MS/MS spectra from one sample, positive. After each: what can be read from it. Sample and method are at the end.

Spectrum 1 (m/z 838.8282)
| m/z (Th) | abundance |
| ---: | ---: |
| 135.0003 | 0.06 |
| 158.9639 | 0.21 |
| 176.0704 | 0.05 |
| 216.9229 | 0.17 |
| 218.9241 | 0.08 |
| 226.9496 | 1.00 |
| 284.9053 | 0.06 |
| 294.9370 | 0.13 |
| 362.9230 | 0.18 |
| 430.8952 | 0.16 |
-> Probably not a sample metabolite as such: salt cluster ion, C12H8O20F6Na11+. A better scan would help confirm this. tR 9.8 min.

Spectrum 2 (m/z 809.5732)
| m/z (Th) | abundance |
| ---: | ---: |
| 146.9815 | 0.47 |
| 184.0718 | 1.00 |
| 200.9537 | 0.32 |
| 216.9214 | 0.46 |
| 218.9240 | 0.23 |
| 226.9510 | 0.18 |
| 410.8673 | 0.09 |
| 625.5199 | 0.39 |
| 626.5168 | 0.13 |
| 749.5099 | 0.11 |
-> Ion formula probably C45H82N2O8P+. A better scan would help confirm this. tR 9.1 min.
Assigned peaks: 184.0718: C5H15NO4P+; 749.5099: C43H74O8P+ loss of C2H8N2

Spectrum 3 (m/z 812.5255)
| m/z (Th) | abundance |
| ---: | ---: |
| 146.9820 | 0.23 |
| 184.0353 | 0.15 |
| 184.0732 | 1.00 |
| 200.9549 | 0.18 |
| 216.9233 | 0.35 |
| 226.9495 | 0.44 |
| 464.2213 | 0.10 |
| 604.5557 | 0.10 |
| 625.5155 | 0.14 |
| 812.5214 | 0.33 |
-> Ion formula probably C47H75NO8P+. A better scan would help confirm this. tR 8.9 min.
Assigned peaks: 184.0353: C4H11NO5P+; 184.0732: C5H15NO4P+; 464.2213: C24H35NO6P+; 625.5155: C41H69O4+ loss of C6H6NO4P; 812.5214: C47H75NO8P+ (precursor)

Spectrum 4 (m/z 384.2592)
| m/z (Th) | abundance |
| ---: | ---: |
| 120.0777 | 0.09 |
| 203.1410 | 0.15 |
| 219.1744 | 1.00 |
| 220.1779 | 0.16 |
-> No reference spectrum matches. No formula scored well. tR 4.8 min.

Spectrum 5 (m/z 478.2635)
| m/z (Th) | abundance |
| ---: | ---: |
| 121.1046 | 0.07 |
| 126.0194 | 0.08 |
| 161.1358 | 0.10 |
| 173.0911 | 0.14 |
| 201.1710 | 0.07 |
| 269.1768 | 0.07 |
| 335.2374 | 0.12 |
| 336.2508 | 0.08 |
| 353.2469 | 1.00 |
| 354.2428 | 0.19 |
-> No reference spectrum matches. No formula scored well. Low-mass fragments fit 173.0911 C7H13N2O3+, 126.0194 C5H4NO3+. tR 5.3 min.

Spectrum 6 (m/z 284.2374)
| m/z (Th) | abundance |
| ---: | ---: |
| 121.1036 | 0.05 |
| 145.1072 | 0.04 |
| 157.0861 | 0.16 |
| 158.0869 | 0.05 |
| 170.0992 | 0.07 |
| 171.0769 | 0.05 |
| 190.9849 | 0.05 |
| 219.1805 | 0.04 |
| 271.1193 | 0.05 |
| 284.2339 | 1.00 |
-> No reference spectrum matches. No formula scored well. tR 5.6 min.

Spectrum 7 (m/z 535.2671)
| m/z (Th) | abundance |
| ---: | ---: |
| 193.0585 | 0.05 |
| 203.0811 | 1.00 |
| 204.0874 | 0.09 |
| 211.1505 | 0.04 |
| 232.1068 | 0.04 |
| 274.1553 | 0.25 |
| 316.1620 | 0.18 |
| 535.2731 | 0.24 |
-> [M+H]+ of C28H34N6O5, probably Otaplimastat, CC(=O)N(CCCCNCCCn1c(=O)[nH]c2ccccc2c1=O)CCCn1c(=O)[nH]c2ccccc2c1=O. tR 3.5 min.
Structure candidates for C28H34N6O5 [M+H]+, most likely first: 75% Otaplimastat, CC(=O)N(CCCCNCCCn1c(=O)[nH]c2ccccc2c1=O)CCCn1c(=O)[nH]c2ccccc2c1=O; 25% other
Assigned peaks: 203.0811: C11H11N2O2+ (*CCCn1c(=O)[nH]c2ccccc2c1=O); 232.1068: C12H14N3O2+ (*CNCCCn1c(=O)[nH]c2ccccc2c1=O); 274.1553: C15H20N3O2+ (*CCCCNCCCn1c(=O)[nH]c2ccccc2c1=O); 316.1620: C12H22N5O5+

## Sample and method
Source given for the study: animalia
MS platform: maXis
Preparation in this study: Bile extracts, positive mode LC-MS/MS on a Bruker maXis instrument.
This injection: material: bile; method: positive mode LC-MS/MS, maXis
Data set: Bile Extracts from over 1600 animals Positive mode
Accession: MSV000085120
